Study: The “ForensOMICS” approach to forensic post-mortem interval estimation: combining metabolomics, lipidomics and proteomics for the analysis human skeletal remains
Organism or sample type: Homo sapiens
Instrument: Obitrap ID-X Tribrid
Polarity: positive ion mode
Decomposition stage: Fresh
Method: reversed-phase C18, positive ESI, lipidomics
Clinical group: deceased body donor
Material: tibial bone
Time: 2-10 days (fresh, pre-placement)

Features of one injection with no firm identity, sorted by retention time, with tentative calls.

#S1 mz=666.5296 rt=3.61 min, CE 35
Large [above 30% of base peak]: m/z 89.0595 133.0857 603.4611 [C37H63O6+ (loss of C2H9NO)]
Medium [10-30%]: m/z 87.0438 [C4H7O2+] 613.4808 [C39H65O5+ (loss of 2 H2O + NH3)] 631.4938 [C39H67O6+ (loss of H2O + NH3)] 177.1118 353.2695 [C24H35NO+•] 293.2108 [C18H29O3+] 95.0853 [C7H11+] 102.0674 117.0908 [C6H13O2+]
Small [below 10%]: m/z 93.0698 [C7H9+] 97.1011 [C7H13+]
What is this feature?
Tentative composition C39H72NO7+. The spectrum may be mixed.

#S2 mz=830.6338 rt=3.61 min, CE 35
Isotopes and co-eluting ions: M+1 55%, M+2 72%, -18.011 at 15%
Large [above 30% of base peak]: m/z 227.1276 [C12H19O4+] 483.3683 [C28H51O6+] 399.2382 [C21H35O7+] 637.4676 439.2693 [C24H39O7+] 467.3735 [C28H51O5+] 189.1118 [C9H17O4+] 381.2277 [C21H33O6+] 521.3471 125.0959 [C8H13O+]
Medium [10-30%]: m/z 589.4825 677.4992 507.4046 [C31H55O5+] 277.2161 [C18H29O2+]
What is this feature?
Tentative composition C46H88NO11+.

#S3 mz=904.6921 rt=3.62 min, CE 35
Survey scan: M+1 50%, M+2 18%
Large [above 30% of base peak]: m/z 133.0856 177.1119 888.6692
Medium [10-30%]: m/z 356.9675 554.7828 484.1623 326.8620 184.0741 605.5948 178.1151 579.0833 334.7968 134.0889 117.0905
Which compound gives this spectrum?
Tentative composition C46H98NO15+. A better scan would help confirm this.

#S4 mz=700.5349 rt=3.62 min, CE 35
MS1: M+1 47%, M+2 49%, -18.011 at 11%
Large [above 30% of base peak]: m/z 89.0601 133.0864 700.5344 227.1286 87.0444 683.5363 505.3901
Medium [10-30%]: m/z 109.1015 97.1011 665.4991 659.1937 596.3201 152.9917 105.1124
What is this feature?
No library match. No confident formula. Precursor loses H2O + NH3 to 665.4991. Fragments with one fitting formula: 109.1015 C8H13+, 97.1011 C7H13+, 89.0601 C4H9O2+, 87.0444 C4H7O2+. Possible markers: 89.0601 (polyethylene glycol unit).

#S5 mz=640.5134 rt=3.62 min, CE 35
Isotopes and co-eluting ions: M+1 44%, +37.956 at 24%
Large [above 30% of base peak]: m/z 505.3889 465.3572 [C28H49O5+] 311.2577 [C19H35O3+] 89.0595 587.4669 [C37H63O5+ (loss of 2 H2O + NH3)] 81.0697 [C6H9+]
Medium [10-30%]: m/z 133.0856 351.2524 [C21H35O4+] 95.0853 [C7H11+] 177.1121 109.1009 [C8H13+] 605.4728 79.0540 [C6H7+] 93.0696 [C7H9+]
Which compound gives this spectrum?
Tentative composition C37H70NO7+. (p = 0.63)

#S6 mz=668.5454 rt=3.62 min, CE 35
Large [above 30% of base peak]: m/z 89.0595 133.0856 615.4987 [C39H67O5+ (loss of 2 H2O + NH3)] 339.2896 [C21H39O3+]
Medium [10-30%]: m/z 587.4664 [C37H63O5+ (loss of C2H11NO2)] 87.0439 [C4H7O2+] 177.1114 81.0697 [C6H9+] 351.2540 [C24H33NO+•] 85.1010 [C6H13+] 97.1010 [C7H13+] 221.1388 90.0630 180.2044
Best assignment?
Tentative composition C39H74NO7+. (p = 0.53) The spectrum may be mixed.

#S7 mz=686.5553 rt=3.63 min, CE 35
Large [above 30% of base peak]: m/z 493.3890 89.0596 133.0858 109.1010 [C8H13+] 339.2895 [C21H39O3+] 533.4196 95.0853 [C7H11+] 387.2375 [C20H35O7+] 229.1434 [C12H21O4+] 227.1280 [C12H19O4+] 81.0699 [C6H9+]
Medium [10-30%]: m/z 413.2526 177.1118 633.5059 [C39H69O6+ (loss of 2 H2O + NH3)]
What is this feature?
Tentative composition C39H76NO8+. Another ion of the same compound would help confirm this. (p = 0.55) The spectrum may be mixed.

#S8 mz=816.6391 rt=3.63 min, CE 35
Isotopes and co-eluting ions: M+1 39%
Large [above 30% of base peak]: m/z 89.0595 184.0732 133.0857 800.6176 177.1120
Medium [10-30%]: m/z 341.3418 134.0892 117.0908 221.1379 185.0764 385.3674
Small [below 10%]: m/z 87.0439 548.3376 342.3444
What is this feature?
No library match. No confident formula. Fragments with one fitting formula: 117.0908 C6H13O2+, 89.0595 C4H9O2+, 87.0439 C4H7O2+. Possible markers: 89.0595 (polyethylene glycol unit).

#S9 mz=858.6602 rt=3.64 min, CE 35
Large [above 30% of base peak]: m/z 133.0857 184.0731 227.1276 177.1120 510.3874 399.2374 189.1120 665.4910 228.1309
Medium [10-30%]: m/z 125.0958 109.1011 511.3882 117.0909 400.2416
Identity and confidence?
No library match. No confident formula. Fragments with one fitting formula: 125.0958 C8H13O+, 117.0909 C6H13O2+, 109.1011 C8H13+. The spectrum may be mixed.

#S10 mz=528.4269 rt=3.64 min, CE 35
Large [above 30% of base peak]: m/z 89.0595 133.0858 493.3892 [C30H53O5+ (loss of H2O + NH3)]
Medium [10-30%]: m/z 177.1121 109.1010 [C8H13+] 339.2896 [C21H39O3+] 229.1432 [C12H21O4+] 71.0854 [C5H11+] 73.0284 [C3H5O2+] 87.0440 [C4H7O2+] 97.1009 [C7H13+] 85.1010 [C6H13+]
Small [below 10%]: m/z 511.4140 221.1382
What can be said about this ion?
Tentative composition C30H58NO6+. The spectrum may be mixed.

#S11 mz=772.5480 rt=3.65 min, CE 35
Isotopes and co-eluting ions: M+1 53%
Large [above 30% of base peak]: m/z 184.0733 [C5H15NO4P+] 772.5473 [C42H79NO9P+ precursor]
Small [below 10%]: m/z 124.9997 [C2H6O4P+] 86.0963 [C5H12N+] 133.0859 89.0596
What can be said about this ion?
Likely the lipid PC 34:3;O (C42H78NO9P, [M+H]+). (p = 0.86)

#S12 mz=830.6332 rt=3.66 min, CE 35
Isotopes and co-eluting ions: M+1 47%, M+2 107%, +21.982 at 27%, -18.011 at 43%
Large [above 30% of base peak]: m/z 227.1276 [C12H19O4+] 483.3684 [C28H51O6+] 399.2384 [C21H35O7+] 467.3736 [C28H51O5+] 439.2690 [C24H39O7+] 521.3470 381.2278 [C21H33O6+] 189.1119 [C9H17O4+]
Medium [10-30%]: m/z 637.4671 125.0958 [C8H13O+] 277.2164 [C18H29O2+] 539.3588 421.2592 [C24H37O6+] 507.4026 [C31H55O5+]
Identity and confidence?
Tentative composition C46H88NO11+.

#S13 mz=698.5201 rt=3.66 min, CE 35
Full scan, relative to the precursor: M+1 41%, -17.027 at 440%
Large [above 30% of base peak]: m/z 227.1276 [C12H19O4+] 663.4822 [C39H67O8+ (loss of H2O + NH3)] 399.2381 [C21H35O7+] 493.3889 [C30H53O5+] 509.3832 [C30H53O6+] 109.1010 [C8H13+] 125.0959 [C8H13O+]
Medium [10-30%]: m/z 97.1010 [C7H13+] 189.1121 [C9H17O4+] 491.3733 [C30H51O5+] 89.0596 381.2282 [C24H31NO3+•] 171.1014 [C9H15O3+] 95.0854 [C7H11+]
Identity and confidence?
Tentative composition C39H72NO9+.

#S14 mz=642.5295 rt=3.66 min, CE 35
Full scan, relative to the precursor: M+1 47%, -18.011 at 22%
Large [above 30% of base peak]: m/z 89.0594 589.4811 [C37H65O5+ (loss of 2 H2O + NH3)] 133.0856 177.1118
Medium [10-30%]: m/z 87.0438 [C4H7O2+] 507.3931 109.1010 [C8H13+] 95.0854 [C7H11+] 85.1010 [C6H13+] 467.3695 135.1166 [C10H15+] 339.2885 [C21H39O3+] 453.3577 [C27H49O5+] 313.2728 [C19H37O3+]
What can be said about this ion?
Ion C37H72NO7+, likely [M+NH4]+ of C37H68O7; structure open. Likely class: Fatty Acyls. (p = 0.86).
Ranked candidates for C37H68O7 [M+NH4]+: CCCCCCCCCCCCC(O)C1CCC(C(O)CCCCCCC(O)CCCCCC2CC(CC(C)=O)C(=O)O2)O1 (7%) | CCCCCCC(O)CCCC(O)C1CCC(C2CCC(C(O)CCCCCCCCCCCCC3CC(C)OC3=O)O2)O1 (5%) | CCCCCCCCCCCCCCC(O)C1CCC(C(O)CCCCC(O)CCCCCC2CC(CC(C)=O)C(=O)O2)O1 (4%) | annoglacin B, CCCCCCCCCCCCC(O)C1CCC(C(O)CCCCC(O)CCCCCCCC(O)CC2=CC(C)OC2=O)O1 (4%) | Squamoxinone, CCCCCCCCCCCCC(O)C1CCC(C(O)CCCCCC(O)CCCCCCC2CC(CC(C)=O)C(=O)O2)O1 (3%) | something else (77%)

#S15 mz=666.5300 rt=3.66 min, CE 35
Large [above 30% of base peak]: m/z 89.0595 133.0857 87.0439 [C4H7O2+] 631.4924 [C39H67O6+ (loss of H2O + NH3)]
Medium [10-30%]: m/z 177.1119 293.2105 [C18H29O3+] 603.4614 [C37H63O6+ (loss of C2H9NO)] 613.4803 [C39H65O5+ (loss of 2 H2O + NH3)] 81.0697 [C6H9+] 275.2007 [C18H27O2+] 95.0852 [C7H11+] 221.1384 353.2693 [C21H37O4+] 349.2376 [C21H33O4+]
Which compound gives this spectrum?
Tentative composition C39H72NO7+. The spectrum may be mixed.

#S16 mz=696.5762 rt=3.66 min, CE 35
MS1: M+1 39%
Large [above 30% of base peak]: m/z 89.0595 615.4955 [C39H67O5+ (loss of C2H11NO2)] 339.2898 [C21H39O3+] 133.0856
Medium [10-30%]: m/z 633.5007 95.0851 [C7H11+] 351.2520 [C21H35O4+] 364.9088 140.8648 263.9391 689.8789 674.7141 107.0854 [C8H11+] 240.2120
Annotation?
Tentative composition C41H78NO7+. (p = 0.76)

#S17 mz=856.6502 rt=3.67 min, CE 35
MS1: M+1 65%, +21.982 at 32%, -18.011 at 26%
Large [above 30% of base peak]: m/z 509.3836 [C30H53O6+] 227.1276 [C12H19O4+] 399.2382 [C21H35O7+] 663.4829 439.2697 [C24H39O7+] 493.3893 [C30H53O5+] 521.3470
Medium [10-30%]: m/z 125.0959 [C8H13O+] 189.1118 [C9H17O4+] 97.1010 [C7H13+] 703.5137 491.3736 [C30H51O5+] 171.1014 [C9H15O3+] 277.2160 [C18H29O2+]
What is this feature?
Tentative composition C48H90NO11+.

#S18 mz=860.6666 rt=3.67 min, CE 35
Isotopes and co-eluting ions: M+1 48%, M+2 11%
Large [above 30% of base peak]: m/z 133.0854 177.1114 844.6401 353.2298 673.4979
Medium [10-30%]: m/z 579.3459 385.3687 [C27H47N+•] 341.3408 [C22H45O2+] 580.0817 481.9647 184.0729 [C9H12O4+•] 261.2205 [C18H29O+] 97.1008 [C7H13+] 90.0628
What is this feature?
Tentatively CCCCCCCCCCCCCCCCCCOCCOCCOCCOCCOCCOCCOCCOCCOCCOCCOCCOCCOCCO or a related isomer (C44H90O14, [M+NH4]+). A better scan would help confirm this. (p = 0.51).
Ranked candidates for C44H90O14 [M+NH4]+: CCCCCCCCCCCCCCCCCCOCCOCCOCCOCCOCCOCCOCCOCCOCCOCCOCCOCCOCCO (51%) | something else (49%)

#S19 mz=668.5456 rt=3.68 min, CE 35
Large [above 30% of base peak]: m/z 89.0595 133.0857
Medium [10-30%]: m/z 177.1123 587.4673 [C37H63O5+ (loss of C2H11NO2)] 85.1010 [C6H13+] 615.4984 [C39H67O5+ (loss of 2 H2O + NH3)] 87.0438 [C4H7O2+] 505.3879 339.2896 [C21H39O3+]
Small [below 10%]: m/z 351.2534 [C21H35O4+] 97.1009 [C7H13+] 465.3584 [C28H49O5+] 275.2006 [C18H27O2+] 311.2565 [C19H35O3+]
What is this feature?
Ion C39H74NO7+, likely [M+NH4]+ of C39H70O7; structure open. (p = 0.82) The spectrum may be mixed.

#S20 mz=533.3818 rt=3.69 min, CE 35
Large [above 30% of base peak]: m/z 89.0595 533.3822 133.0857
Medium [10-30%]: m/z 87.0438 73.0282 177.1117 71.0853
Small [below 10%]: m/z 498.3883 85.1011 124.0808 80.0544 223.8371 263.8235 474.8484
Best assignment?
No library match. No confident formula. Fragments with one fitting formula: 89.0595 C4H9O2+, 87.0438 C4H7O2+, 85.1011 C6H13+, 73.0282 C3H5O2+, 71.0853 C5H11+. Possible markers: 89.0595 (polyethylene glycol unit). The spectrum may be mixed.

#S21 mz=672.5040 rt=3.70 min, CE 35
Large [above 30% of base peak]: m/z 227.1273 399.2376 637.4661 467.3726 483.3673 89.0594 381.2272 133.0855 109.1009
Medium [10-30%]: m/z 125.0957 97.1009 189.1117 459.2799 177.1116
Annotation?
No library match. No confident formula. Precursor loses H2O + NH3 to 637.4661. Fragments with one fitting formula: 125.0957 C8H13O+, 109.1009 C8H13+, 97.1009 C7H13+, 89.0594 C4H9O2+. Possible markers: 89.0594 (polyethylene glycol unit).

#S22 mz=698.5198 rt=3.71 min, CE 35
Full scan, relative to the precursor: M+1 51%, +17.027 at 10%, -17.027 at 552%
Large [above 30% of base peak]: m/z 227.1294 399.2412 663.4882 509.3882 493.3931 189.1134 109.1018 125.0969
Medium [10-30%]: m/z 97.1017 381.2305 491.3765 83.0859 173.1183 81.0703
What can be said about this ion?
Tentative composition C39H72NO9+.

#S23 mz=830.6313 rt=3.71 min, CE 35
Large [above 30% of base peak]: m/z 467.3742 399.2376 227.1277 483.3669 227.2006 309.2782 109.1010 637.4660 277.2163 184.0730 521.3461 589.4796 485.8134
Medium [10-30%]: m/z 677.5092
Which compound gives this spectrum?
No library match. No confident formula. Fragments with one fitting formula: 109.1010 C8H13+. The spectrum may be mixed.

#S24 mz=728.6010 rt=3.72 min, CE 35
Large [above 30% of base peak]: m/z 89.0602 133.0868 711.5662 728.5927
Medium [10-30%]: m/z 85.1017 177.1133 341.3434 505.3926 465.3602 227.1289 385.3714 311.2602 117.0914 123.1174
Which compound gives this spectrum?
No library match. No confident formula. Fragments with one fitting formula: 117.0914 C6H13O2+, 89.0602 C4H9O2+, 85.1017 C6H13+. Possible markers: 89.0602 (polyethylene glycol unit).

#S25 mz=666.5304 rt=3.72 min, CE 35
Large [above 30% of base peak]: m/z 89.0595 133.0857 613.4818 [C39H65O5+ (loss of 2 H2O + NH3)] 631.4927 [C39H67O6+ (loss of H2O + NH3)] 531.4039
Medium [10-30%]: m/z 603.4608 [C37H63O6+ (loss of C2H9NO)] 177.1118 87.0439 [C4H7O2+] 275.2002 [C18H27O2+] 293.2107 [C18H29O3+] 277.2162 [C18H29O2+] 107.0853 [C8H11+] 339.2908 [C24H37N+•] 95.0853 [C7H11+]
Identity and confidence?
Tentative composition C39H72NO7+. The spectrum may be mixed.

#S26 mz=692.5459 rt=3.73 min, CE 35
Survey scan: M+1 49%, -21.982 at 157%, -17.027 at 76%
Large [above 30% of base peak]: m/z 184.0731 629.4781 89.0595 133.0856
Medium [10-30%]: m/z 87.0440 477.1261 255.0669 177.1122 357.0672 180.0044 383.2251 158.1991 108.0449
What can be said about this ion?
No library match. No confident formula. Fragments with one fitting formula: 108.0449 C6H6NO+, 89.0595 C4H9O2+, 87.0440 C4H7O2+. Possible markers: 89.0595 (polyethylene glycol unit).

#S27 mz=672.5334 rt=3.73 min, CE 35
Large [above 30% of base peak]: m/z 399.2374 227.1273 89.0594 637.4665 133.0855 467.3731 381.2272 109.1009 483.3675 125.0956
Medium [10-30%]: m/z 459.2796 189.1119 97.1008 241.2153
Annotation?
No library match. No confident formula. Fragments with one fitting formula: 125.0956 C8H13O+, 109.1009 C8H13+, 97.1008 C7H13+, 89.0594 C4H9O2+. Possible markers: 89.0594 (polyethylene glycol unit). The spectrum may be mixed.

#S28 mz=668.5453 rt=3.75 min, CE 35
Large [above 30% of base peak]: m/z 89.0595 133.0858 95.0854 [C7H11+]
Medium [10-30%]: m/z 339.2893 [C21H39O3+] 633.5023 505.3892 348.2427 [C25H32O+•] 270.2603 277.3180 109.1010 [C8H13+] 256.0674
Which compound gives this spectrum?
Tentative composition C39H74NO7+. (p = 0.72) The spectrum may be mixed.
Ranked candidates for C39H70O7 [M+NH4]+: COCC(O)COCCOCCOCCOc1c(C)c(C)c2c(c1C)CCC(C)(CCCC(C)CCCC(C)CCCC(C)C)O2 (11%) | calamistrin B, CCCCCCCCCCCCC(O)C1CCC(C(CC(O)CCCCCCCCCCCCC2=CC(C)OC2=O)OC(C)=O)O1 (5%) | something else (84%)

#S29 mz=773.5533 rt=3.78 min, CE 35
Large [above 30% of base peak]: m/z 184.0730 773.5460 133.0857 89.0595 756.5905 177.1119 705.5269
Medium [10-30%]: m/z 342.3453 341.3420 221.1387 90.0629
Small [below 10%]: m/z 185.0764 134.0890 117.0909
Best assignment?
Tentatively the lipid PC 34:3;O (C42H78NO9P, [M+H]+). What was isolated is the M+1 isotope of that ion. (p = 0.68) The spectrum may be mixed.
